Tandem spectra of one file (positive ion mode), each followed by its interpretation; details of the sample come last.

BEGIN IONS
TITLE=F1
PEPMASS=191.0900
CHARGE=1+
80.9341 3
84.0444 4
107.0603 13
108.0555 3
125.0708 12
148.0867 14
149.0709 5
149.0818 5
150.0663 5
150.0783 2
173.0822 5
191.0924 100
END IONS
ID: Best ion formula, uncertain: C9H11N4O+. Observed at 11.7 min.
Annotated peaks: 84.0444 = C4H6NO+ | 107.0603 = C6H7N2+ loss of C3H4N2O | 108.0555 = C5H6N3+ loss of C4H5NO | 125.0708 = C6H9N2O+ loss of C3H2N2 | 148.0867 = C8H10N3+ loss of HNCO | 149.0709 = C8H9N2O+ loss of CH2N2 | 149.0818 = C7H9N4+ loss of C2H2O | 150.0663 = C7H8N3O+ loss of C2H3N | 150.0783 = C8H10N2O+• | 173.0822 = C9H9N4+ loss of H2O | 191.0924 = C9H11N4O+ (precursor)

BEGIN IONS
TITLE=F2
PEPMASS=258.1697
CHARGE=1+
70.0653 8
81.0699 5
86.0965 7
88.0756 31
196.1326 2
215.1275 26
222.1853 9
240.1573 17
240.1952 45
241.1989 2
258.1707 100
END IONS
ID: The ion is C13H24NO4+. Observed at 2.7 min.
Annotated peaks: 70.0653 = C4H8N+ | 81.0699 = C6H9+ | 86.0965 = C5H12N+ | 88.0756 = C4H10NO+ | 196.1326 = C11H18NO2+ loss of C2H6O2 | 215.1275 = C11H19O4+ loss of C2H5N | 258.1707 = C13H24NO4+ (precursor)

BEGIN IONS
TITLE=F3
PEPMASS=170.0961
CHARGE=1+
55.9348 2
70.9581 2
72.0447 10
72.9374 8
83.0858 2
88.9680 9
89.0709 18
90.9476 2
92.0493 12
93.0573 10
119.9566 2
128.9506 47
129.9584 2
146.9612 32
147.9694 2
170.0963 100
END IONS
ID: The ion is C12H12N+. Observed at 9.2 min.

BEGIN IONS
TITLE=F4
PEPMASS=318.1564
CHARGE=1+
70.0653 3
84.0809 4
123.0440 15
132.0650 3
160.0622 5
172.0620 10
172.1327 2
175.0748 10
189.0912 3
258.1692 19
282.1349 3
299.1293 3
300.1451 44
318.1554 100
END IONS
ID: Mass differences fit H2O to 300.1451. Fragments with one fitting formula: 132.0650 C5H10NO3+, 123.0440 C7H7O2+, 84.0809 C5H10N+, 70.0653 C4H8N+. Observed at 2.5 min.

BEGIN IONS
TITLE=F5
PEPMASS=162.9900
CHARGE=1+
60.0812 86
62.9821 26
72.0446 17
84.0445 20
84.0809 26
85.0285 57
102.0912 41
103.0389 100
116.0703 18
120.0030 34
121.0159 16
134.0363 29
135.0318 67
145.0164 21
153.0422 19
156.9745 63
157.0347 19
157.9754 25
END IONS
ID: No annotation. Observed at 0.2 min.

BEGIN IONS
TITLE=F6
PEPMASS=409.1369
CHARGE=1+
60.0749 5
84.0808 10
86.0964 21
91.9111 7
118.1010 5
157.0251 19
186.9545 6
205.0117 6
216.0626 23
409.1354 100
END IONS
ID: Best ion formula, uncertain: C20H22N2NaO6+. This ion alone may not settle the call. Observed at 3.1 min.
Annotated peaks: 84.0808 = C5H10N+ | 86.0964 = C5H12N+ | 216.0626 = C10H11NNaO3+ | 409.1354 = C20H22N2NaO6+ (precursor)

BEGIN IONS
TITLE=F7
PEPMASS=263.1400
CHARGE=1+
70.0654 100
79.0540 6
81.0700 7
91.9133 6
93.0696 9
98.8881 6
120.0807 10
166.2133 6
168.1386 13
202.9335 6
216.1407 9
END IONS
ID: Fragments with one fitting formula: 168.1386 C10H18NO+, 120.0807 C8H10N+, 93.0696 C7H9+, 81.0700 C6H9+, 79.0540 C6H7+, 70.0654 C4H8N+. Possible markers: 70.0654 (proline immonium). Observed at 3.0 min.

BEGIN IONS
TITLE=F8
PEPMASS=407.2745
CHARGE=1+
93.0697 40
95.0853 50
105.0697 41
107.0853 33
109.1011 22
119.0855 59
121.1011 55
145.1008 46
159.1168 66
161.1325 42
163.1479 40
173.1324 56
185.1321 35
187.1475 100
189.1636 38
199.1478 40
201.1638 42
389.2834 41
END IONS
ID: Fragments with one fitting formula: 173.1324 C13H17+, 163.1479 C12H19+, 161.1325 C12H17+, 159.1168 C12H15+, 145.1008 C11H13+, 121.1011 C9H13+, 119.0855 C9H11+, 109.1011 C8H13+, 107.0853 C8H11+, 105.0697 C8H9+, 95.0853 C7H11+, 93.0697 C7H9+. Tentative formulas, best first: C19H39N2O7+ (95% of fragment height). Observed at 4.7 min.

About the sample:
Organism: Mus musculus
MS platform: Q Exactive
This injection: sleep: sleep deprivation; strain: C57BL/6N; material: stool; latitude and longitude as deposited: 42.06 N, 87.67 W; time: necropsy; method: C18 reverse phase, positive mode, Q Exactive; treatment: BBS (control); extract: methanol-water (1:1)
Study: ONR Primary - Stool
Keywords: sleep, GNPS, ONR, Stool, Metabolomics
